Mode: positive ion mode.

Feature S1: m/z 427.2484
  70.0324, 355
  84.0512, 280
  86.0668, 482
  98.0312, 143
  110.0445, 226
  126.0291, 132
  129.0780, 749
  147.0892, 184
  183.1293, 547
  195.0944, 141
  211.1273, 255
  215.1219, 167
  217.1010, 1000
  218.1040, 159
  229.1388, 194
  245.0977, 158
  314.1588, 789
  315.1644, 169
Not annotated. tR 89 s.

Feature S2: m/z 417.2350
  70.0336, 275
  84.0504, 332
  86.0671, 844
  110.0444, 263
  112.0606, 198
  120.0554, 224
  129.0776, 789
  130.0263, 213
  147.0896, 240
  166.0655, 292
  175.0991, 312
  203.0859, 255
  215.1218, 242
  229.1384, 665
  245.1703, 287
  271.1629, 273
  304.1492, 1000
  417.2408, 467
Small ions: 120.0554 C6H6N3+. tR 87 s.

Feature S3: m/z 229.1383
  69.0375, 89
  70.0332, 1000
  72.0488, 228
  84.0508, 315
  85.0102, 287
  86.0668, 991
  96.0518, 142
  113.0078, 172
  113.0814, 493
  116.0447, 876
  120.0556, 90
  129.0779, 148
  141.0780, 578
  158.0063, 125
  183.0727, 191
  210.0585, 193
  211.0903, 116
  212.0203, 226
Small ions: 113.0814 C4H9N4+. tR 85 s.

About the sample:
Instrument: impact HD
Extract: 50% methanol in water
Run type: medium control
Method: C18 reversed phase, positive ESI, Q-TOF (impact HD)
Medium: ISP2 agar
Dataset: Amycolatopsis sp AA4 - small dataset
Keywords: Amycolatopsis, Actinobacteria
